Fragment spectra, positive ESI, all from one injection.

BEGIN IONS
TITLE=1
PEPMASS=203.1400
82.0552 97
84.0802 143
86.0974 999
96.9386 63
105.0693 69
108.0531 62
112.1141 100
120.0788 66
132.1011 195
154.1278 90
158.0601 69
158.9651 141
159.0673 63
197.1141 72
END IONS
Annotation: Composition C9H19N2O3+; not identified further. This scan alone may not settle the call. Retention 69 s.

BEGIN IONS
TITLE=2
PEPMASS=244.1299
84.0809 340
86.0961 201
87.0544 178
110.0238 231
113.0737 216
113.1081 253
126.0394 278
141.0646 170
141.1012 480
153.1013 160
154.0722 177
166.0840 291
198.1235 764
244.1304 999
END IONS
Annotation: Tentative composition C10H18N3O4+. This scan alone may not settle the call. Retention 70 s.

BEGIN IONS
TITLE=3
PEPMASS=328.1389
84.0790 275
86.0960 214 C5H12N+
120.0815 999 C8H10N+
127.0872 334
129.1024 175
131.0500 179 C9H7O+
132.0784 380
155.0805 247
166.0878 335
173.0945 221
178.0858 210 C10H12NO2+
246.1156 170
264.1214 525 C14H18NO4+
310.1252 219
END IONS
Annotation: Likely formula C15H21NO7 ([M+H]+, ion C15H22NO7+). Estimated probability 0.80. Retention 72 s.

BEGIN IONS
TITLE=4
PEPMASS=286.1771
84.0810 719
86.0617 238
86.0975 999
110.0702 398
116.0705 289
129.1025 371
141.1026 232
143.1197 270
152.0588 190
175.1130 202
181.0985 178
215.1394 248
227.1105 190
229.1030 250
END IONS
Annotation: Composition C13H24N3O4+; not identified further. This scan alone may not settle the call. Retention 72 s.

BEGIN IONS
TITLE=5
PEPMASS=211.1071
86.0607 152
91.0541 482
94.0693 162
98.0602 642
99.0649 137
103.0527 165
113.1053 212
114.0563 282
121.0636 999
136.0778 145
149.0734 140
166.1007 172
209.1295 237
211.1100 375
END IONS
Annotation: Composition C10H15N2O3+; not identified further. This scan alone may not settle the call. Retention 73 s.

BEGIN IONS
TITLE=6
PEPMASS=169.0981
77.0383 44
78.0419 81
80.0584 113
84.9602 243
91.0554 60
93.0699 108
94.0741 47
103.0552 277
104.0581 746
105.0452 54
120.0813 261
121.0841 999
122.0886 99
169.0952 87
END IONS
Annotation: Tentative composition C8H13N2O2+. Retention 73 s.

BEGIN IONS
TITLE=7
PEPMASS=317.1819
75.0544 91 C2H7N2O+
84.0449 174 C4H6NO+
84.0813 206 C5H10N+
86.0619 215
86.0969 577 C5H12N+
110.0712 125 C5H8N3+
115.0853 91
143.1189 999 C7H15N2O+
147.0787 114 C8H9N3+•
152.0567 532
153.0596 99
171.1174 116
173.1307 147
200.1456 128
END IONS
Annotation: Likely formula C13H24N4O5 ([M+H]+, ion C13H25N4O5+). This scan alone may not settle the call. Estimated probability 0.71. Retention 74 s.
Possible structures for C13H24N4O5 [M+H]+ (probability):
  Gly-Leu-Gln, CC(C)CC(NC(=O)CN)C(=O)NC(CCC(N)=O)C(=O)O: 0.06
  Gly-Ile-Gln, CCC(C)C(NC(=O)CN)C(=O)NC(CCC(N)=O)C(=O)O: 0.03
  CCC(C)C(NC(=O)CNC(=O)CN)C(=O)NC(C)C(=O)O: 0.03
  none of these: 0.88

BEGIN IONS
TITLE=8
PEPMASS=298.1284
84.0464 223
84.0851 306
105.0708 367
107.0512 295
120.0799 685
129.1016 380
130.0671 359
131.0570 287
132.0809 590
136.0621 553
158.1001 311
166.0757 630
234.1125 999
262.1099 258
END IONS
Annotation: Tentative composition C14H20NO6+. Some main peaks are unassigned, so the spectrum may be mixed. Retention 75 s.

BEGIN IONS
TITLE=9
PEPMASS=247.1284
84.0809 488 C5H10N+
86.0971 919 C5H12N+
88.0385 410 C3H6NO2+
98.0244 488 C4H4NO2+
110.0238 539 C5H4NO2+
110.0715 232
113.1074 999 C6H13N2+
114.1100 193
120.0825 191
141.1030 697 C7H13N2O+
158.0948 182
166.0872 241
201.1215 252
245.1279 340
END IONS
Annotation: Tentative composition C10H19N2O5+. Likely class: Carboxylic acids and derivatives. Estimated probability 0.86. Retention 76 s.
Possible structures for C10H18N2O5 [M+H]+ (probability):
  aspartylleucine, CC(C)CC(NC(=O)C(N)CC(=O)O)C(=O)O: 0.19
  Asp-Ile, CCC(C)C(NC(=O)C(N)CC(=O)O)C(=O)O: 0.08
  Leu-Asp, CC(C)CC(N)C(=O)NC(CC(=O)O)C(=O)O: 0.04
  none of these: 0.69

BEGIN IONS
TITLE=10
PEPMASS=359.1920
84.0823 153
85.0287 101 C4H5O2+
86.0616 267
86.0974 351
125.0685 99
129.1040 75
130.0485 96
141.1031 266 C7H13N2O+
143.1173 424 C7H15N2O+
169.0969 83 C8H13N2O2+
189.0874 999 C7H13N2O4+
190.0892 171
212.0954 87
302.9912 77
END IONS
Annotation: Tentative composition C15H27N4O6+. This scan alone may not settle the call. Estimated probability 0.78. Retention 76 s.
Possible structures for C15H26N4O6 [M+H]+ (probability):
  CCC(C)C(NC(=O)CNC(=O)CNC(=O)C(C)NC(C)=O)C(=O)O (in silico): 0.08
  COC(=O)C(C)NC(=O)C(C)NC(=O)C(C)NC(=O)C(C)NC(C)=O: 0.03
  none of these: 0.89

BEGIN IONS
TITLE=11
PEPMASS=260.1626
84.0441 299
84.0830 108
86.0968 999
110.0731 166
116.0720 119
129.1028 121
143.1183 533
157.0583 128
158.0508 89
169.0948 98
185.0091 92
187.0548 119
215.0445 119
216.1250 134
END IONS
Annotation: Low-mass fragments fit 143.1183 C7H15N2O+, 129.1028 C6H13N2O+, 86.0968 C5H12N+, 84.0441 C4H6NO+. Often a marker: 86.0968 (leucine or isoleucine immonium), 84.0441 (glutamate or glutamine fragment); isomers are possible. No formula scored well. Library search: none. Retention 76 s.

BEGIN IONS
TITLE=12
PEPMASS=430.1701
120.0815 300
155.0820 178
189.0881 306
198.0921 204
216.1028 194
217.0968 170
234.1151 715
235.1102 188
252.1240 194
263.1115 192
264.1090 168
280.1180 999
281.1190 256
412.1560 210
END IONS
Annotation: Composition C19H28NO10+; not identified further. This scan alone may not settle the call. Retention 80 s.

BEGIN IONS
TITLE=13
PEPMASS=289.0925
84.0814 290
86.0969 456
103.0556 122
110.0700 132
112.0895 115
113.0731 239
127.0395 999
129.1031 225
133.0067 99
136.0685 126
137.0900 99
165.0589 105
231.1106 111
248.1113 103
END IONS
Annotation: Precursor loses C6H10O5 to 127.0395. Low-mass fragments fit 127.0395 C6H7O3+, 86.0969 C5H12N+, 84.0814 C5H10N+. Often a marker: 86.0969 (leucine or isoleucine immonium), 84.0814 (lysine or pipecolate immonium); isomers are possible. No formula scored well. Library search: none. Retention 81 s.

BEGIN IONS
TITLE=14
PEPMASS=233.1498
82.0668 142
84.0441 124 C4H6NO+
86.0970 999 C5H12N+
101.0718 164 C4H9N2O+
106.0101 98
110.0700 198
117.9950 98
132.1015 391 C6H14NO2+
133.1052 155
142.1272 166
152.0303 109
160.0461 163
163.0279 98
169.1338 172 C9H17N2O+
END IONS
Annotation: Likely formula C10H20N2O4 ([M+H]+, ion C10H21N2O4+). Likely class: Carboxylic acids and derivatives. Estimated probability 0.77. Retention 81 s.

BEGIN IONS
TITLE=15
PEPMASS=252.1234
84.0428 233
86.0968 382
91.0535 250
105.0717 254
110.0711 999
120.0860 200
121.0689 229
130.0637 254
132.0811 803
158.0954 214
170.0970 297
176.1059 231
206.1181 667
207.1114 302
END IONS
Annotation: Likely formula C13H17NO4 ([M+H]+, ion C13H18NO4+). Retention 82 s.

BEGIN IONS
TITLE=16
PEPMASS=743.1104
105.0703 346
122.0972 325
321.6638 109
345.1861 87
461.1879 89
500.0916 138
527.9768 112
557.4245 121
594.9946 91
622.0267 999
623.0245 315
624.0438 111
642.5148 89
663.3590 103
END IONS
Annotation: Low-mass fragments fit 122.0972 C8H12N+, 105.0703 C8H9+. No formula scored well. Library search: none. Retention 84 s.

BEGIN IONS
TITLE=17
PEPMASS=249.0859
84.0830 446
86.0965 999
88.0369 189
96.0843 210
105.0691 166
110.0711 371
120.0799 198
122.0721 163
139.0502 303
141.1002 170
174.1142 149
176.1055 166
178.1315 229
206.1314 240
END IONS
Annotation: Tentative composition C10H14N2NaO4+. This scan alone may not settle the call. Retention 85 s.

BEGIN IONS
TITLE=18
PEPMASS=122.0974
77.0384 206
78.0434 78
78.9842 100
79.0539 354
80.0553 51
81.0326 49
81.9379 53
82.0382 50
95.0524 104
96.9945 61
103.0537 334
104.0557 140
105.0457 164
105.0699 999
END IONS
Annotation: Precursor loses NH3 to 105.0699, C2H7N to 77.0384. Low-mass fragments fit 105.0699 C8H9+, 79.0539 C6H7+, 77.0384 C6H5+. No formula scored well. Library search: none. Retention 86 s.

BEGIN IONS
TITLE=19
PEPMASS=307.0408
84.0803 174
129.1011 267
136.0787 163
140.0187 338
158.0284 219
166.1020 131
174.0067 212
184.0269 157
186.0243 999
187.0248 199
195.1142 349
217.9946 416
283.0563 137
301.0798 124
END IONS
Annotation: Tentative composition C10H15N2O5S2+. This scan alone may not settle the call. Retention 88 s.

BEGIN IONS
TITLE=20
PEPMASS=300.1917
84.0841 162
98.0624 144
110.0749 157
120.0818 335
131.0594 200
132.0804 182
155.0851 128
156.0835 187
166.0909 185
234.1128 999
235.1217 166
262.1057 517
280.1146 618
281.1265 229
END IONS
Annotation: Tentative composition C14H26N3O4+. This scan alone may not settle the call. Some main peaks are unassigned, so the spectrum may be mixed. Retention 89 s.

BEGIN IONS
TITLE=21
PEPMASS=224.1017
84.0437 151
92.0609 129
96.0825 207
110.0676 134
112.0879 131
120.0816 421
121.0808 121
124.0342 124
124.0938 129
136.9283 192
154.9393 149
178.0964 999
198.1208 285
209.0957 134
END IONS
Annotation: Precursor loses CH2O2 to 178.0964. Low-mass fragments fit 84.0437 C4H6NO+. Often a marker: 84.0437 (glutamate or glutamine fragment); isomers are possible. Formula candidates: C10H14N3O3+, score 0.15. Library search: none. Retention 91 s.

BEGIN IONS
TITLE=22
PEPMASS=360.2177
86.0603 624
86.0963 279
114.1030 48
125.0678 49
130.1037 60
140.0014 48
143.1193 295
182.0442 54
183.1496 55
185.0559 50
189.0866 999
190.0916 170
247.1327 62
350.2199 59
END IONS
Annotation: Tentative composition C21H30NO4+. This scan alone may not settle the call. Some main peaks are unassigned, so the spectrum may be mixed. Retention 94 s.

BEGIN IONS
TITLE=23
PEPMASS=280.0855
80.0498 130 C5H6N+
84.0440 447 C4H6NO+
84.9605 257
91.0557 133
97.0117 283
99.0449 147 C5H7O2+
125.0100 142 C5H3NO3+•
136.0778 160
142.0318 999 C6H8NOS+
188.0373 153 C7H10NO3S+
191.0850 130
202.0549 220
203.0397 118
220.0645 135 C8H14NO4S+
END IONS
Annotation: Likely formula C10H17NO6S ([M+H]+, ion C10H18NO6S+). Likely class: Carboxylic acids and derivatives. This scan alone may not settle the call. Estimated probability 0.91. Retention 97 s.
Possible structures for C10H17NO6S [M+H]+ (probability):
  COC(=O)CCC(NC(CS)C(=O)O)C(=O)OC (in silico): 0.19
  O=C(O)CCCC(NC(CCS)C(=O)O)C(=O)O: 0.03
  none of these: 0.78

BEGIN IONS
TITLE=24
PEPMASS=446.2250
84.0839 186
86.0598 999 C4H8NO+
86.0986 319
112.0535 209
142.0891 181
143.0826 433
143.1195 288
171.0791 270 C10H9N3+•
186.0401 181
205.0871 199
229.1600 184
258.1107 285 C12H18O6+•
276.1187 808 C10H18N3O6+
373.1514 178
END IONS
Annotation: Likely formula C18H31N5O8 ([M+H]+, ion C18H32N5O8+). This scan alone may not settle the call. Estimated probability 0.91. Retention 99 s.
Possible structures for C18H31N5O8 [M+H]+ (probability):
  CC(C)CC(NC(=O)CN)C(=O)N1CC(O)CC1C(=O)NCC(=O)NC(CO)C(=O)O (in silico): 0.07
  CCC(C)C(NC(=O)CN)C(=O)N1CC(O)CC1C(=O)NCC(=O)NC(CO)C(=O)O (in silico): 0.03
  none of these: 0.90

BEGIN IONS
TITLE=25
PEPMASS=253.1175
84.0447 86 C4H6NO+
84.0808 240 C5H10N+
120.0807 999 C8H10N+
121.0870 126
132.0143 133
132.0773 79
144.0798 85 C10H10N+
158.9312 80
161.0696 97
162.1003 76
185.9016 76
194.1272 83
198.0662 96
227.1369 125
END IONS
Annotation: Tentative composition C12H17N2O4+. Estimated probability 0.58. Retention 100 s.

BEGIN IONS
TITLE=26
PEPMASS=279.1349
84.0460 320
91.0541 400 C7H7+
97.0092 159
110.0732 134
114.0396 147
116.0707 538 C5H10NO2+
119.0486 219 C8H7O+
120.0802 179 C8H10N+
136.0759 999 C8H10NO+
142.0326 853
159.0692 128
175.0872 166 C10H11N2O+
182.0598 140 C12H8NO+
220.0633 135
END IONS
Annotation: Tentatively tyrosyl-proline, NC(Cc1ccc(O)cc1)C(=O)N1CCCC1C(=O)O or a related isomer (C14H18N2O4, [M+H]+). Likely class: Carboxylic acids and derivatives. Estimated probability 0.56. Retention 104 s.
Possible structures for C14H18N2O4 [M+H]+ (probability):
  tyrosyl-proline, NC(Cc1ccc(O)cc1)C(=O)N1CCCC1C(=O)O: 0.10
  none of these: 0.90

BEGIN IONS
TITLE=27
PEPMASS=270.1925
84.0810 62 C5H10N+
85.0407 95
86.0967 58 C5H12N+
98.0602 366 C5H8NO+
116.0723 47
129.1048 55
138.1283 98 C9H16N+
141.1016 95 C7H13N2O+
166.1234 83 C10H16NO+
175.1182 47 C6H15N4O2+
183.1486 377 C10H19N2O+
211.1439 999 C11H19N2O2+
212.1472 128
270.1945 97 precursor
END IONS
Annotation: Tentatively cyclo(L-Leu-Arg), CC(C)CC1NC(=O)C(CCCNC(=N)N)NC1=O or a related isomer (C12H23N5O2, [M+H]+). Likely class: Carboxylic acids and derivatives. Estimated probability 0.51. Retention 106 s.
Possible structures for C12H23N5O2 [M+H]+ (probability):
  cyclo(L-Leu-Arg), CC(C)CC1NC(=O)C(CCCNC(=N)N)NC1=O: 0.44
  CCC(C)C1NC(=O)C(CCCNC(=N)N)NC1=O (in silico): 0.07
  none of these: 0.49

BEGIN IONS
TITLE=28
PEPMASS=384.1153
84.0799 109 C5H10N+
108.0450 175 C6H6NO+
112.0876 127 C5H10N3+
115.0871 101 C5H11N2O+
121.0676 98
136.0631 355 C7H8N2O+•
162.0774 271 C7H8N5+
188.0564 242
197.1279 122
206.0647 114
234.0656 340
252.0742 999
253.0719 127
384.1115 137 precursor
END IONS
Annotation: [M+H]+ of C14H17N5O8, probably S-N6-succinyladenosine, O=C(O)CC(Nc1ncnc2c1ncn2C1OC(CO)C(O)C1O)C(=O)O. Estimated probability 0.79. Retention 109 s.
Possible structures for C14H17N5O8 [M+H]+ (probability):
  S-N6-succinyladenosine, O=C(O)CC(Nc1ncnc2c1ncn2C1OC(CO)C(O)C1O)C(=O)O: 0.79
  none of these: 0.21

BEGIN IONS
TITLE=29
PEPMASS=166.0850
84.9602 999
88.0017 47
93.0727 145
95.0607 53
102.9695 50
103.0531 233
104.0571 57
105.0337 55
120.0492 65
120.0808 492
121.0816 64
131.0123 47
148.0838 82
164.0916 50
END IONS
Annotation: Low-mass fragments fit 120.0808 C8H10N+, 95.0607 C5H7N2+. Often a marker: 120.0808 (phenylalanine immonium); isomers are possible. No formula scored well. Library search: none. Retention 112 s.

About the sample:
Mass spectrometer: maXis
Run type: medium control
Time: 72 h anaerobic incubation
Method: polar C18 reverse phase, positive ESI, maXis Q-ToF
Strain: Bifidobacterium breve EX336960VC18
Medium: fecal culture medium with bile salts
Extract: methanol
Project: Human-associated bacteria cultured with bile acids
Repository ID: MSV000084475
